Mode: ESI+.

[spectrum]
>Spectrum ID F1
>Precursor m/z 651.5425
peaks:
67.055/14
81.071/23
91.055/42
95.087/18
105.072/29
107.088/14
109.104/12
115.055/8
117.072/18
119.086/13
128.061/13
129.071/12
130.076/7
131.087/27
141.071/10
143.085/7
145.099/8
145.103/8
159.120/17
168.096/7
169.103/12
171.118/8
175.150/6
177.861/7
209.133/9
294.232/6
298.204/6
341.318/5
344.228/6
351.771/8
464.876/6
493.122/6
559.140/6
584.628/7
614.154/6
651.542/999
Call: Ion formula probably C42H76KO2+. This ion alone may not settle the call. RT 12.8 min. CE 15.

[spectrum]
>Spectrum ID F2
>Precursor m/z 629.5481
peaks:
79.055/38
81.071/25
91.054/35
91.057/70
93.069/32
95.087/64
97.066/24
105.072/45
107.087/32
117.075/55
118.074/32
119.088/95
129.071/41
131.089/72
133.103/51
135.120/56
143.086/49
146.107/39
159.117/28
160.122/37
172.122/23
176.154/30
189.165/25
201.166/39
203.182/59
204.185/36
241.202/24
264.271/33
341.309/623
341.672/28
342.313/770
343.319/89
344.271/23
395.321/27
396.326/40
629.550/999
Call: Ion formula probably C41H71O4+. The selected precursor is its M+2 isotope peak. RT 12.8 min. CE 15.

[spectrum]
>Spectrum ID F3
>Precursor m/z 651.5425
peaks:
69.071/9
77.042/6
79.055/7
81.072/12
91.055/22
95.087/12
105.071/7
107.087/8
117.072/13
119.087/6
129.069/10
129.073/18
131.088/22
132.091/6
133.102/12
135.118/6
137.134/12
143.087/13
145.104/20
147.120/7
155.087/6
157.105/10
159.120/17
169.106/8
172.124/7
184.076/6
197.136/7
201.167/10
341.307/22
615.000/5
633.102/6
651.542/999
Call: Ion formula probably C42H76KO2+. This ion alone may not settle the call. RT 12.8 min. CE 15.

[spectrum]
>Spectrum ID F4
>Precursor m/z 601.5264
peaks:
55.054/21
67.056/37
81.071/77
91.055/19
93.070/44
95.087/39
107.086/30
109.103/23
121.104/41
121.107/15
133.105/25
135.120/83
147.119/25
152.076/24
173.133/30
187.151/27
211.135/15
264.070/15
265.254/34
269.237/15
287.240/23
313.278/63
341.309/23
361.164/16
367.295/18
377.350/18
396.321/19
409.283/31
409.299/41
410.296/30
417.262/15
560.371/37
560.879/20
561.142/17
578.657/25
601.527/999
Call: Formula: undetermined. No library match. RT 12.8 min. CE 15.

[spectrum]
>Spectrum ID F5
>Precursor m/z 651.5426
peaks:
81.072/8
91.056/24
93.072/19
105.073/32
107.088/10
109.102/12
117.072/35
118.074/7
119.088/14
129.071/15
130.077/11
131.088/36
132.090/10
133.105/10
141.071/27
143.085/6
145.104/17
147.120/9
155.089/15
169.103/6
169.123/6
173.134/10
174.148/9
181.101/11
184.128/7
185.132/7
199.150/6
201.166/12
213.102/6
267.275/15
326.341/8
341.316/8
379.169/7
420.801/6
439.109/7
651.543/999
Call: Formula: undetermined. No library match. RT 12.8 min. CE 15.

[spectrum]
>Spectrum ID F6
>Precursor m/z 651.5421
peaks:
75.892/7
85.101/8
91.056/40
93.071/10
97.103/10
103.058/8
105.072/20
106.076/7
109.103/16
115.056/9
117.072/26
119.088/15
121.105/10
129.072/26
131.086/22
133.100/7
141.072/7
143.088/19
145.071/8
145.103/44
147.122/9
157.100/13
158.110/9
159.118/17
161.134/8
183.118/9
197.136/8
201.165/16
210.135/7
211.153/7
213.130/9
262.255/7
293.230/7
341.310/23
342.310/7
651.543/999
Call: Formula: undetermined. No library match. RT 12.9 min. CE 15.

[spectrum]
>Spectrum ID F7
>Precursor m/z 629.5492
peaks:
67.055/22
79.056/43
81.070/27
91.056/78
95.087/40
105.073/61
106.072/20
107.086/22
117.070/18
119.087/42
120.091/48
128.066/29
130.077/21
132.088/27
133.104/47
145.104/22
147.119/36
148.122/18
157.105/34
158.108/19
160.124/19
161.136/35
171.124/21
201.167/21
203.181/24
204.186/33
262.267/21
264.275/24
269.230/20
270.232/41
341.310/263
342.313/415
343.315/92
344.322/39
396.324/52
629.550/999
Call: Ion formula probably C41H73O4+. RT 12.9 min. CE 15.
Fragment ions: 67.055 C5H7+; 79.056 C6H7+; 81.070 C6H9+; 91.056 C7H7+; 95.087 C7H11+; 107.086 C8H11+; 117.070 C9H9+; 203.181 C15H23+; 629.550 precursor

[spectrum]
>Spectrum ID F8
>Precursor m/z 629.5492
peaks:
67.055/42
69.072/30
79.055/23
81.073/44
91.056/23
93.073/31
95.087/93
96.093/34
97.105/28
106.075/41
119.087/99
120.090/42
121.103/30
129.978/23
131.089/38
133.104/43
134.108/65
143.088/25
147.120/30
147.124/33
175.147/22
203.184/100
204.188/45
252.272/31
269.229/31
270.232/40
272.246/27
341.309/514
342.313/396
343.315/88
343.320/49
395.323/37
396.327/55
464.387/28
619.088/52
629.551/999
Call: Formula: undetermined. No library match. RT 12.9 min. CE 15.

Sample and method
MS platform: Waters SYNAPT G2-S
